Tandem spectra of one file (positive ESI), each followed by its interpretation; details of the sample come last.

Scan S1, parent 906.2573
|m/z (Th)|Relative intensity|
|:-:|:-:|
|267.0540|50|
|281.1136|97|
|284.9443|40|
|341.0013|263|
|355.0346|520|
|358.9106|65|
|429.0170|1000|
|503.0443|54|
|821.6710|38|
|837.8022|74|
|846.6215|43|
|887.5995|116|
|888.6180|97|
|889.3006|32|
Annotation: Reads as siloxane background ion. A better scan would help confirm this. Eluted at 24.3 min.

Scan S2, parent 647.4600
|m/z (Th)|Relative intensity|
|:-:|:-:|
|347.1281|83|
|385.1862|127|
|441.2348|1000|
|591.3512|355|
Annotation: Tentative composition C42H64O3P+. A better scan would help confirm this. Much of the strong signal is not assigned to this ion. Eluted at 24.6 min.

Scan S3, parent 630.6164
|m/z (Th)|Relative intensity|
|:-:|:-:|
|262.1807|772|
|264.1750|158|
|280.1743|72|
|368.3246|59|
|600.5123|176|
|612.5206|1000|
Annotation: Ion formula C42H80NO2+; adduct and structure open. A better scan would help confirm this. Much of the strong signal is not assigned to this ion. Eluted at 24.6 min.

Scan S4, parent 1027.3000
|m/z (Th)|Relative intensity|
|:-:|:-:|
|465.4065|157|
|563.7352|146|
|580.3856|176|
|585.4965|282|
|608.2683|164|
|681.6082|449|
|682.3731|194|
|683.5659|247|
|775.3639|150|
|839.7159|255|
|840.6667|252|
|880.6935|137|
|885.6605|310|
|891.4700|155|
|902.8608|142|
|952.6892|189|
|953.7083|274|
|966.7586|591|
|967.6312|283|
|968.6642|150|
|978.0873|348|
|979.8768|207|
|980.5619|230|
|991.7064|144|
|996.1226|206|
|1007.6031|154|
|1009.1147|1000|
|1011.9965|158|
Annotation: Reads as siloxane background ion. A better scan would help confirm this. Eluted at 24.6 min.

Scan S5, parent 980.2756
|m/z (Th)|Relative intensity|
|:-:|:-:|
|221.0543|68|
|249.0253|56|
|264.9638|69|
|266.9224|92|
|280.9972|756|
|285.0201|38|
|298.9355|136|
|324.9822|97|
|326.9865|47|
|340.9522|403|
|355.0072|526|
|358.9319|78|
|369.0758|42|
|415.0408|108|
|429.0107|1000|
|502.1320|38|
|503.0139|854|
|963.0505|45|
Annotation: Reads as siloxane background ion. A better scan would help confirm this. Eluted at 24.6 min.

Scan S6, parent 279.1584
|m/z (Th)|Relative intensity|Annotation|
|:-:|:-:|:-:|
|149.0232|1000|C8H5O3+ loss of C8H18O|
Annotation: C16H23O4+; most likely C16H22O4 as [M+H]+. No structure assigned. Likely class: Benzene and substituted derivatives. Eluted at 24.7 min.
Candidates for C16H22O4 [M+H]+, with the chance of each: 0.27 Dibutyl phthalate, CCCCOC(=O)c1ccccc1C(=O)OCCCC; 0.08 Diisobutyl phthalate, CC(C)COC(=O)c1ccccc1C(=O)OCC(C)C; 0.07 Octyl hydrogen phthalate, CCCCCCCCOC(=O)c1ccccc1C(=O)O; 0.58 none of these

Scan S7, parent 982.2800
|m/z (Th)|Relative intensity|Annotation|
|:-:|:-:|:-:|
|221.1539|71|C14H21O2+|
|267.0232|81||
|268.9712|79||
|281.0515|1000||
|282.1046|336|C21H14O+•|
|283.1183|277|C14H19O6+|
|299.0037|180|C11H7O10+|
|325.1864|84|C14H29O8+|
|341.1337|356||
|342.0420|212|C10H14O13+•|
|343.0792|120||
|355.0477|394||
|356.0513|214|C18H12O8+•|
|357.0873|230||
|415.0703|136|C13H19O15+|
|429.0956|960|C25H17O7+|
|430.0599|524|C16H16NO13+|
|431.0732|632||
|503.0688|623||
|504.1008|339||
|505.0676|752|C15H21O19+|
|576.4961|401||
|920.0049|256||
|921.0482|96||
|922.0643|149||
|922.6942|127||
|963.9104|245||
|965.2012|343||
Annotation: Tentative composition C43H52NO25+. Eluted at 24.8 min.

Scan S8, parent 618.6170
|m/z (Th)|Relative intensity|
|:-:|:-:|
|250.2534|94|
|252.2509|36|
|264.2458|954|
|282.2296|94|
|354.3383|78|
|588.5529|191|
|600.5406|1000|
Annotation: Ion formula C41H80NO2+; adduct and structure open. A better scan would help confirm this. Much of the strong signal is not assigned to this ion. Eluted at 24.8 min.

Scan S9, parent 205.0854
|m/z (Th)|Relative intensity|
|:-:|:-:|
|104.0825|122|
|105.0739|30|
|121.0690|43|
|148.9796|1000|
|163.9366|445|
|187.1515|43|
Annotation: Tentative composition C12H13O3+. Much of the strong signal is not assigned to this ion. Eluted at 24.8 min.

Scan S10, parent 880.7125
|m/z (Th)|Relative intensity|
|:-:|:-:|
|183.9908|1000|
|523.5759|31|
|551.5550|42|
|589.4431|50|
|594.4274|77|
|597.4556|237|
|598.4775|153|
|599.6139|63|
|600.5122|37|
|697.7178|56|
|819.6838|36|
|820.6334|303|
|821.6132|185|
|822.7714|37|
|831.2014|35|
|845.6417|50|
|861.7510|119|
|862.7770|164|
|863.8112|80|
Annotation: Tentative composition C52H99NO7P+. A better scan would help confirm this. Eluted at 24.8 min.

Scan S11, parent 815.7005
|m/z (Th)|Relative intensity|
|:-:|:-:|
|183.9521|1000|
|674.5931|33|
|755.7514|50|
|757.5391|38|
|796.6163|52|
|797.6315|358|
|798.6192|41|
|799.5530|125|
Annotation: Tentative composition C47H96N2O6P+. A better scan would help confirm this. Much of the strong signal is not assigned to this ion. Eluted at 24.9 min.

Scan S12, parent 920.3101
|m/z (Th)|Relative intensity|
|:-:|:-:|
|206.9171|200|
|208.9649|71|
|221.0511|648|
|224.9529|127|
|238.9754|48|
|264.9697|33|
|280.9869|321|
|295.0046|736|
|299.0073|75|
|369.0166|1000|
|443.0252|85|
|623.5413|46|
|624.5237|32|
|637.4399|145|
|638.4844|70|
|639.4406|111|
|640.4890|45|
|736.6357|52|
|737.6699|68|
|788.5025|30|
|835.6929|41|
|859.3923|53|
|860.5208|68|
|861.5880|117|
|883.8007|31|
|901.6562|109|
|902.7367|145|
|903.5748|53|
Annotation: Reads as siloxane background ion. A better scan would help confirm this. Eluted at 24.9 min.

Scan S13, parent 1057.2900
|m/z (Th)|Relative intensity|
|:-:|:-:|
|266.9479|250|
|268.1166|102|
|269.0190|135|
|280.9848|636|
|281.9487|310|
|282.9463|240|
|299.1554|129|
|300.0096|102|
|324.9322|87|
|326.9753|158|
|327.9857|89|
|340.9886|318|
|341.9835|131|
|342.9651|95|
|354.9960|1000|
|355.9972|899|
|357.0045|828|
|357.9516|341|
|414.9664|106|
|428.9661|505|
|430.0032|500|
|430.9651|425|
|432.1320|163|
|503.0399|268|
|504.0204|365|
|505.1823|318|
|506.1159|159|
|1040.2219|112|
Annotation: Reads as siloxane background ion. A better scan would help confirm this. Eluted at 25.0 min.

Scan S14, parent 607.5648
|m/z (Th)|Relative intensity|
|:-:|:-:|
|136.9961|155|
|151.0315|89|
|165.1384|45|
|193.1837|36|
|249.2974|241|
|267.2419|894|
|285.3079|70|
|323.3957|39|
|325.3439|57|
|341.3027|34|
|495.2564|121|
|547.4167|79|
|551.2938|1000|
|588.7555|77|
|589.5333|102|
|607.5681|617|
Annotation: Ion formula C39H75O4+; adduct and structure open. A better scan would help confirm this. Much of the strong signal is not assigned to this ion. Eluted at 25.1 min.

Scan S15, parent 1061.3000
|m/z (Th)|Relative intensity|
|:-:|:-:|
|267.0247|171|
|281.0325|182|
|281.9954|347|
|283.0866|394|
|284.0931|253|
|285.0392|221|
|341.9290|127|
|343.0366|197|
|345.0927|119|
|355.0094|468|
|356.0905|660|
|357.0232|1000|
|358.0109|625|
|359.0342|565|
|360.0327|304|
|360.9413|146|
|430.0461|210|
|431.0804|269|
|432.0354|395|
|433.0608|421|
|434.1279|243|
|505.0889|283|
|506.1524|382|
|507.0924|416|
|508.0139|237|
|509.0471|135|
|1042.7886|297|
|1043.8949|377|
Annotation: Reads as siloxane background ion. A better scan would help confirm this. Eluted at 25.1 min.

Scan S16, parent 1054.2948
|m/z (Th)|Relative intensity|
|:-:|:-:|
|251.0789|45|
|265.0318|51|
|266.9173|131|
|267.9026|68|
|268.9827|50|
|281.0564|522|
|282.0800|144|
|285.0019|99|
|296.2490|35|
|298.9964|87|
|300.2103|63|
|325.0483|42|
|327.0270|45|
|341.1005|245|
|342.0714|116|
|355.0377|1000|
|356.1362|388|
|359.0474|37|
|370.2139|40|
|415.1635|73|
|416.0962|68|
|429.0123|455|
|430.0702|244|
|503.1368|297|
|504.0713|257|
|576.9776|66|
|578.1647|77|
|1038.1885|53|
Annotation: Reads as siloxane background ion. A better scan would help confirm this. Eluted at 25.1 min.

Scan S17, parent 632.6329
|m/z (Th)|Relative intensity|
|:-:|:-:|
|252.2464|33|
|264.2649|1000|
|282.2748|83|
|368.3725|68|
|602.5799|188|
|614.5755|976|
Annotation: Tentative composition C42H82NO2+. A better scan would help confirm this. Much of the strong signal is not assigned to this ion. Eluted at 25.2 min.

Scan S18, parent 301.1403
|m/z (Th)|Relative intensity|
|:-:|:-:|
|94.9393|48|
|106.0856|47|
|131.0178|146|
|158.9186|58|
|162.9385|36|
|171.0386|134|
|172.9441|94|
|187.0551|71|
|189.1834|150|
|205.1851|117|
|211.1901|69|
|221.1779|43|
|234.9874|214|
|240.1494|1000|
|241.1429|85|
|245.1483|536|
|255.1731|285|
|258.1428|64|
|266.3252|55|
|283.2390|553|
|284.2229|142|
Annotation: Tentative composition C16H22NaO4+. Eluted at 25.2 min.

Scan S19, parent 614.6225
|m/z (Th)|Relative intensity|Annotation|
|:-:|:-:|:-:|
|264.2686|1000|C18H34N+|
|614.6236|178|C42H80NO+ (precursor)|
Annotation: Probably Cer 42:1;O2, C42H83NO3, as [M+H-2H2O]+. Eluted at 25.3 min.

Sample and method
Acquired on: LTQ Velos ETD
Study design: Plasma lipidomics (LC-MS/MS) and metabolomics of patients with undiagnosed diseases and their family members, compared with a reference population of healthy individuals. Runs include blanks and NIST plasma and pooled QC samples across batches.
Method: LC-MS/MS lipidomics, positive mode
Run type: pooled QC
Dataset: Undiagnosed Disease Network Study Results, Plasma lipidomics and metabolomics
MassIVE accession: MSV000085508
